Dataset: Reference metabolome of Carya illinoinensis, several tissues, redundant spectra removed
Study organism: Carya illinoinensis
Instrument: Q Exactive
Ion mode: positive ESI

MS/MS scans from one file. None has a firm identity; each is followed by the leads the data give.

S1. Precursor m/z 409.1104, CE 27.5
mz 409.1119 abund 100 "precursor" / mz 185.0421 abund 53 "C6H10NaO5+" / mz 277.0340 abund 36 / mz 247.0578 abund 30 "C11H12NaO5+" / mz 257.0449 abund 9 "C14H9O5+" / mz 271.1078 abund 7 / mz 123.0443 abund 6 "C7H7O2+" / mz 187.0380 abund 6 / mz 215.0353 abund 5 / mz 287.0570 abund 5 / mz 259.0249 abund 5 / mz 231.0303 abund 5 / mz 121.1020 abund 4 "C9H13+" / mz 85.0293 abund 4 "C4H5O2+" / mz 331.0935 abund 4 / mz 349.1056 abund 4 / mz 81.0706 abund 4 "C6H9+" / mz 391.1495 abund 4
Assignment: Ion C17H22NaO10+, likely [M+Na]+ of C17H22O10; structure open. Estimated probability 0.80.

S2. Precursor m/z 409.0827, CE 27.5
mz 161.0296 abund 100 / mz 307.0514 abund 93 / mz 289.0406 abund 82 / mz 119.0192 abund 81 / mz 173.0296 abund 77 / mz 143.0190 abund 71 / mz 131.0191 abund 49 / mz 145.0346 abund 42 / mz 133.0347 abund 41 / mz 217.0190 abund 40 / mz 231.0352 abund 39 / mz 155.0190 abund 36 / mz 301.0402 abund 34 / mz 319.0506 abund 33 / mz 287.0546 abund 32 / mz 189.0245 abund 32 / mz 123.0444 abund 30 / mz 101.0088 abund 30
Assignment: Low-mass fragments fit 123.0444 C7H7O2+.

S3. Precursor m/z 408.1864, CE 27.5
mz 167.0703 abund 100 "C9H11O3+" / mz 287.0548 abund 23 / mz 123.0443 abund 20 "C7H7O2+" / mz 257.0446 abund 16 / mz 211.0965 abund 15 "C11H15O4+" / mz 245.0446 abund 12 / mz 228.0689 abund 10 / mz 229.1068 abund 8 "C11H17O5+" / mz 182.0634 abund 8 / mz 203.0339 abund 7 "C11H7O4+" / mz 85.0290 abund 6 "C4H5O2+" / mz 70.0658 abund 6 / mz 193.0498 abund 5 "C10H9O4+" / mz 229.0501 abund 4 / mz 193.0863 abund 4 "C11H13O3+" / mz 246.0786 abund 4 / mz 147.0439 abund 4 / mz 175.0386 abund 4
Assignment: [M+NH4]+ of C17H26O10; a weak lead is COc1cc(CC(O)CO)cc(OC)c1OC1OC(CO)C(O)C(O)C1O or something close to it. Estimated probability 0.50.

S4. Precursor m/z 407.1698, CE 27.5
mz 211.0965 abund 100 "C11H15O4+" / mz 191.0817 abund 83 / mz 83.0498 abund 75 "C5H7O+" / mz 163.0754 abund 61 "C10H11O2+" / mz 193.0860 abund 60 "C11H13O3+" / mz 181.0496 abund 58 "C9H9O4+" / mz 325.1407 abund 57 / mz 107.0495 abund 47 "C7H7O+" / mz 389.1322 abund 44 / mz 137.0596 abund 34 "C8H9O2+" / mz 307.1287 abund 33 / mz 297.0872 abund 32 / mz 181.0858 abund 29 "C10H13O3+" / mz 133.0649 abund 28 "C9H9O+" / mz 208.0730 abund 28 "C11H12O4+•" / mz 225.0754 abund 26 "C11H13O5+" / mz 105.0701 abund 26 "C8H9+" / mz 339.0968 abund 24
Assignment: Ion formula probably C21H27O8+. Estimated probability 0.87.

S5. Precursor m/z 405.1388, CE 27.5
mz 169.0496 abund 100 "C8H9O4+" / mz 85.0290 abund 58 "C4H5O2+" / mz 141.0546 abund 41 "C7H9O3+" / mz 109.0288 abund 23 "C6H5O2+" / mz 145.0495 abund 23 "C6H9O4+" / mz 97.0289 abund 22 "C5H5O2+" / mz 127.0391 abund 22 "C6H7O3+" / mz 69.0343 abund 22 "C4H5O+" / mz 81.0341 abund 14 "C5H5O+" / mz 126.0313 abund 12 "C6H6O3+•" / mz 57.0343 abund 11 "C3H5O+" / mz 124.0394 abund 8 / mz 61.0292 abund 6 "C2H5O2+" / mz 99.0444 abund 6 "C5H7O2+" / mz 73.0291 abund 5 "C3H5O2+" / mz 153.0183 abund 5 "C7H5O4+" / mz 55.0188 abund 4 "C3H3O+" / mz 106.0290 abund 4
Assignment: Ion C17H25O11+, likely [M+H]+ of C17H24O11; structure open. Estimated probability 0.85.

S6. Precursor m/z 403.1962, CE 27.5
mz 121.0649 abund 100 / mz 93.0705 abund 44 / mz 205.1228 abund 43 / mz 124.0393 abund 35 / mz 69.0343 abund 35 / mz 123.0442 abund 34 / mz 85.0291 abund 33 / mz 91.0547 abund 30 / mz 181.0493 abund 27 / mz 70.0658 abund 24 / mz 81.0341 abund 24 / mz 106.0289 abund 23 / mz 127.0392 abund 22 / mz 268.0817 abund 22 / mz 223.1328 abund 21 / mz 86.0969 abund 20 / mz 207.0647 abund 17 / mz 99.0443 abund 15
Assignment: Mass differences fit C6H12O6 to 223.1328. Low-mass fragments fit 127.0392 C6H7O3+, 124.0393 C6H6NO2+, 123.0442 C7H7O2+, 121.0649 C8H9O+, 99.0443 C5H7O2+, 91.0547 C7H7+, 86.0969 C5H12N+. Commonly read as 91.0547 (benzyl or tropylium), 86.0969 (leucine or isoleucine immonium), though other structures fit.

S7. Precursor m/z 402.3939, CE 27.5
mz 402.3939 abund 100 "precursor" / mz 340.3572 abund 38 "C22H46NO+ loss of C2H6O2" / mz 88.0763 abund 23 "C4H10NO+" / mz 70.0659 abund 17 "C4H8N+" / mz 102.0918 abund 14 "C5H12NO+" / mz 57.0708 abund 8 "C4H9+" / mz 71.0864 abund 3 "C5H11+" / mz 384.3826 abund 3 / mz 341.3602 abund 2 / mz 85.1019 abund 2 "C6H13+" / mz 58.0659 abund 1 / mz 132.1022 abund 1 / mz 150.1127 abund 1 / mz 69.0706 abund 1 / mz 67.0551 abund 1 / mz 72.0814 abund 1 / mz 81.0706 abund 1
Assignment: [M+H]+ of C24H51NO3; a weak lead is 2-[2-(2-hydroxyethoxy)ethyl-octadecylamino]ethanol, CCCCCCCCCCCCCCCCCCN(CCO)CCOCCO or something close to it. Likely class: Organonitrogen compounds. Estimated probability 0.63.
Ranked candidates for C24H51NO3 [M+H]+: 2-[2-(2-hydroxyethoxy)ethyl-octadecylamino]ethanol, CCCCCCCCCCCCCCCCCCN(CCO)CCOCCO, p=0.63; something else, p=0.37

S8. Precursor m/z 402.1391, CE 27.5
mz 124.0394 abund 100 "C6H6NO2+" / mz 70.0658 abund 100 "C4H8N+" / mz 106.0291 abund 62 "C6H4NO+" / mz 177.0545 abund 56 "C10H9O3+" / mz 268.0815 abund 34 "C12H14NO6+" / mz 250.0708 abund 31 "C12H12NO5+" / mz 81.0341 abund 25 "C5H5O+" / mz 109.0286 abund 17 "C6H5O2+" / mz 139.0389 abund 15 "C7H7O3+" / mz 69.0342 abund 14 "C4H5O+" / mz 78.0344 abund 11 "C5H4N+" / mz 99.0445 abund 11 "C5H7O2+" / mz 127.0389 abund 10 "C6H7O3+" / mz 85.0290 abund 9 "C4H5O2+" / mz 163.0389 abund 8 "C9H7O3+" / mz 345.0969 abund 8 / mz 149.0593 abund 7 "C9H9O2+" / mz 384.1282 abund 6 "C17H22NO9+ loss of H2O"
Assignment: Ion C17H24NO10+, likely [M+H]+ of C17H23NO10; structure open. Estimated probability 0.72.

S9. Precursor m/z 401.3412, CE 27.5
mz 95.0861 abund 100 "C7H11+" / mz 85.0654 abund 87 "C5H9O+" / mz 107.0859 abund 76 "C8H11+" / mz 81.0706 abund 74 "C6H9+" / mz 93.0704 abund 53 "C7H9+" / mz 105.0703 abund 52 "C8H9+" / mz 121.1014 abund 52 "C9H13+" / mz 109.1015 abund 47 "C8H13+" / mz 149.1325 abund 47 "C11H17+" / mz 119.0857 abund 44 "C9H11+" / mz 401.3423 abund 42 "precursor" / mz 69.0707 abund 37 "C5H9+" / mz 133.1012 abund 35 "C10H13+" / mz 161.1325 abund 34 "C12H17+" / mz 383.3311 abund 32 "C27H43O+ loss of H2O" / mz 67.0551 abund 31 "C5H7+" / mz 147.1169 abund 30 "C11H15+" / mz 79.0549 abund 29 "C6H7+"
Assignment: Ion C27H45O2+, likely [M+H]+ of C27H44O2; structure open. Estimated probability 0.70.

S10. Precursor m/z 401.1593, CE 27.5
mz 167.0704 abund 100 "C9H11O3+" / mz 330.1094 abund 79 "C18H18O6+•" / mz 315.0861 abund 70 "C17H15O6+ loss of C5H10O" / mz 383.1500 abund 56 "C22H23O6+ loss of H2O" / mz 107.0495 abund 33 "C7H7O+" / mz 217.0856 abund 31 "C13H13O3+" / mz 269.0807 abund 28 "C16H13O4+" / mz 208.0520 abund 24 "C14H8O2+•" / mz 79.0549 abund 23 "C6H7+" / mz 81.0706 abund 22 "C6H9+" / mz 343.1176 abund 22 "C19H19O6+ loss of C3H6O" / mz 351.1231 abund 21 "C21H19O5+ loss of CH6O2" / mz 247.0970 abund 20 "C14H15O4+" / mz 181.0500 abund 20 "C9H9O4+" / mz 91.0549 abund 18 "C7H7+ benzyl/tropylium" / mz 159.0805 abund 17 "C11H11O+" / mz 323.1273 abund 17 "C20H19O4+ loss of C2H6O3" / mz 401.1602 abund 15 "precursor"
Assignment: [M+H-H2O]+ of C22H26O8, probably syringaresinol, COc1cc(C2OCC3C(c4cc(OC)c(O)c(OC)c4)OCC23)cc(OC)c1O. Estimated probability 0.86.
Ranked candidates for C22H26O8 [M+H-H2O]+: syringaresinol, COc1cc(C2OCC3C(c4cc(OC)c(O)c(OC)c4)OCC23)cc(OC)c1O, p=0.86; something else, p=0.14

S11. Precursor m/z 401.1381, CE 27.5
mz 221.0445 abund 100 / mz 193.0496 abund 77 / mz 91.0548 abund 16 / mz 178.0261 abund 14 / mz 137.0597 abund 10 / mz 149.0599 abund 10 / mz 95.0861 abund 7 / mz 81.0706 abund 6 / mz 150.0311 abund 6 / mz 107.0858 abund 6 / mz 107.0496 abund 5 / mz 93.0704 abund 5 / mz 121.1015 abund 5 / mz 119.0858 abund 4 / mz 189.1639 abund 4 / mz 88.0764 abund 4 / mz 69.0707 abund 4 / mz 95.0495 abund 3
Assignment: Tentative formulas, best first: C25H21O5+, score 0.86. Assuming C25H21O5+: fragment formulas: 221.0445 C11H9O5+, 193.0496 C10H9O4+, 149.0599 C9H9O2+, 137.0597 C8H9O2+, 121.1015 C9H13+, 119.0858 C9H11+, 107.0858 C8H11+, 107.0496 C7H7O+, 95.0861 C7H11+, 93.0704 C7H9+, 91.0548 C7H7+, 81.0706 C6H9+.

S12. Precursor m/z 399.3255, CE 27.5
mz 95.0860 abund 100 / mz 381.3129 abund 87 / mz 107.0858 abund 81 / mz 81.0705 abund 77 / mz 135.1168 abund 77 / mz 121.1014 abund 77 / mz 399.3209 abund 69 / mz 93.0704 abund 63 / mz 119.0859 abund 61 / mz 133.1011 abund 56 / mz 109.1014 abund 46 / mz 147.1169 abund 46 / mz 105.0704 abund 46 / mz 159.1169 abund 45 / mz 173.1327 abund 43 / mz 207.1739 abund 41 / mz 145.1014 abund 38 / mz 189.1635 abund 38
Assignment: Low-mass fragments fit 173.1327 C13H17+, 159.1169 C12H15+, 147.1169 C11H15+, 145.1014 C11H13+, 135.1168 C10H15+, 133.1011 C10H13+, 121.1014 C9H13+, 119.0859 C9H11+, 109.1014 C8H13+, 107.0858 C8H11+, 105.0704 C8H9+, 95.0860 C7H11+, 93.0704 C7H9+.

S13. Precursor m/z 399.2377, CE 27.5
mz 153.0181 abund 100 "C7H5O4+" / mz 133.1013 abund 71 "C10H13+" / mz 105.0703 abund 66 "C8H9+" / mz 81.0705 abund 62 "C6H9+" / mz 95.0861 abund 62 "C7H11+" / mz 93.0705 abund 56 "C7H9+" / mz 107.0859 abund 55 "C8H11+" / mz 109.1016 abund 54 "C8H13+" / mz 85.0290 abund 47 "C4H5O2+" / mz 121.1015 abund 43 "C9H13+" / mz 145.1015 abund 42 "C11H13+" / mz 69.0707 abund 39 "C5H9+" / mz 201.1640 abund 38 "C15H21+" / mz 79.0550 abund 38 "C6H7+" / mz 97.0651 abund 36 "C6H9O+" / mz 67.0550 abund 35 "C5H7+" / mz 381.0965 abund 35 / mz 69.0343 abund 34 "C4H5O+"
Assignment: Ion C21H35O7+, likely [M+H]+ of C21H34O7; structure open. Estimated probability 0.73.

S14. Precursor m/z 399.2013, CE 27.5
mz 237.1483 abund 100 "C14H21O3+" / mz 399.2013 abund 36 "precursor" / mz 85.0290 abund 27 "C4H5O2+" / mz 159.1168 abund 23 "C12H15+" / mz 219.1378 abund 22 "C14H19O2+" / mz 69.0343 abund 16 "C4H5O+" / mz 339.0498 abund 16 / mz 381.0598 abund 16 / mz 137.0234 abund 14 "C7H5O3+" / mz 315.0499 abund 14 / mz 97.0288 abund 11 "C5H5O2+" / mz 163.0752 abund 9 "C10H11O2+" / mz 181.0857 abund 9 "C10H13O3+" / mz 135.0804 abund 9 "C9H11O+" / mz 131.0857 abund 8 "C10H11+" / mz 93.0704 abund 8 "C7H9+" / mz 121.1014 abund 8 "C9H13+" / mz 177.1274 abund 8 "C12H17O+"
Assignment: Ion C20H31O8+, likely [M+H]+ of C20H30O8; structure open. Estimated probability 0.80.

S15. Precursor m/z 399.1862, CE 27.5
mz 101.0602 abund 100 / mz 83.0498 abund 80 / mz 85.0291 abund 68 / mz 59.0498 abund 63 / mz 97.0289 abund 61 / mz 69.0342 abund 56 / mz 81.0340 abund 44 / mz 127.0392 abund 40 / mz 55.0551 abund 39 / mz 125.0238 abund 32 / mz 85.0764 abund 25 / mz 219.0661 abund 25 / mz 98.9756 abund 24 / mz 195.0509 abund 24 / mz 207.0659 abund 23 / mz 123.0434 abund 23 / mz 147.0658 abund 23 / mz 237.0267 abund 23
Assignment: Low-mass fragments fit 147.0658 C6H11O4+, 127.0392 C6H7O3+, 125.0238 C6H5O3+, 101.0602 C5H9O2+, 97.0289 C5H5O2+, 85.0764 C4H9N2+, 81.0340 C5H5O+.
